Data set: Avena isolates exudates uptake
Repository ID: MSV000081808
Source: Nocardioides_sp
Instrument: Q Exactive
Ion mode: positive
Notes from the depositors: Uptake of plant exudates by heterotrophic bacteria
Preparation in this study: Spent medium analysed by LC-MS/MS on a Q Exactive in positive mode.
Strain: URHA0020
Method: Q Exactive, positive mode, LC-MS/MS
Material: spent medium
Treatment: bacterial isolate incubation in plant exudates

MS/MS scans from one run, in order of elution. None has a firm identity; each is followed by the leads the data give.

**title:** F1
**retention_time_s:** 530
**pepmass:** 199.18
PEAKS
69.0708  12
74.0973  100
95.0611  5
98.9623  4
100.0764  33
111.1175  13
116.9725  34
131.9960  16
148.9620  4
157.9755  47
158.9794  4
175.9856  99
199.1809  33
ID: Small ions: 111.1175 C8H15+, 100.0764 C5H10NO+, 74.0973 C4H12N+, 69.0708 C5H9+. No formula scored well. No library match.

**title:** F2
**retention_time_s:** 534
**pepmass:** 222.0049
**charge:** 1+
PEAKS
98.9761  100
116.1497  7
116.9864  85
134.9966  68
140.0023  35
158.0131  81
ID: Reads as calcium adduct ion (CaC6H9NO4Na+). (p = 0.94)

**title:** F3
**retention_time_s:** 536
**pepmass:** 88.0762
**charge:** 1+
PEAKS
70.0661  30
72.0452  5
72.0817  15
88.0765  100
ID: Small ions: 72.0817 C4H10N+, 72.0452 C3H6NO+, 70.0661 C4H8N+. Often a marker: 70.0661 (proline immonium); isomers are possible. No formula scored well. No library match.

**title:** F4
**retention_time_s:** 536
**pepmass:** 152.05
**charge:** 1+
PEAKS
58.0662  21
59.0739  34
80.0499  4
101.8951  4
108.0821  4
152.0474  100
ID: Small ions: 58.0662 C3H8N+. No formula scored well. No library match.

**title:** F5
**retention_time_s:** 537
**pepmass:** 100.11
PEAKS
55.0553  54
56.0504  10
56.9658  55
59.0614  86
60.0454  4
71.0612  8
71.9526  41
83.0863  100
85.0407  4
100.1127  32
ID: No formula scored well. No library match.

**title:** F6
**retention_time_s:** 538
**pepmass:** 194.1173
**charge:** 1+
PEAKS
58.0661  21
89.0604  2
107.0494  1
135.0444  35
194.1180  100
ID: Small ions: 89.0604 C4H9O2+, 58.0661 C3H8N+. No formula scored well. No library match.

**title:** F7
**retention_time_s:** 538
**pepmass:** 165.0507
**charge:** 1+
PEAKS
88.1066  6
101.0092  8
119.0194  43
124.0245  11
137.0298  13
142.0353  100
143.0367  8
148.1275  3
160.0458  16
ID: Reads as magnesium adduct ion (MgC6H9N2O2+). This scan alone may not settle the call. (p = 0.92)

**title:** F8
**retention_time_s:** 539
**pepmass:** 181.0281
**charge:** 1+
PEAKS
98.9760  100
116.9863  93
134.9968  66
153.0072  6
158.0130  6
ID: Likely inorganic or metal-containing ion. (p = 0.80)

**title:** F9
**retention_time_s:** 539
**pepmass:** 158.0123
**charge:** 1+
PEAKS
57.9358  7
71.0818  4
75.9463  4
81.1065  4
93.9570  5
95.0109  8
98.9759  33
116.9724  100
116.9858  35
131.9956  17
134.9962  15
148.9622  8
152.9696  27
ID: Likely inorganic or metal-containing ion. (p = 0.80)

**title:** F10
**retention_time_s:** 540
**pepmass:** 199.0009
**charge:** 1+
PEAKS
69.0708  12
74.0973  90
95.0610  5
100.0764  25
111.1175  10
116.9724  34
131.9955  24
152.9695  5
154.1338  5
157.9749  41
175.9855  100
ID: Likely metal adduct ion. (p = 0.70)

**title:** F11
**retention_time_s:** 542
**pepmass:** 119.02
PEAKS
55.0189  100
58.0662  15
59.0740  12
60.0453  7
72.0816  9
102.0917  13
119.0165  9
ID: No formula scored well. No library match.

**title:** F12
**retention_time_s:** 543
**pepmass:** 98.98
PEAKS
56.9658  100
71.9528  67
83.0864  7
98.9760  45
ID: Likely inorganic or metal-containing ion. (p = 0.80)

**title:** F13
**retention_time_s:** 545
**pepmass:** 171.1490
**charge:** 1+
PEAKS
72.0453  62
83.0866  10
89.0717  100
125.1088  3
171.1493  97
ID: Small ions: 89.0717 C3H9N2O+, 83.0866 C6H11+, 72.0453 C3H6NO+. No formula scored well. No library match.

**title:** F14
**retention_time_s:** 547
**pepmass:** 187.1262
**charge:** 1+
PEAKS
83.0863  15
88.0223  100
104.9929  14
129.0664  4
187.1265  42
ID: Small ions: 83.0863 C6H11+. No formula scored well. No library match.

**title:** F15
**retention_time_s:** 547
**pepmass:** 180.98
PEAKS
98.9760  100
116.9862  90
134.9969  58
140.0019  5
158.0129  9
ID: Reads as calcium adduct ion (CaC4H3N3O3+). (p = 0.65)
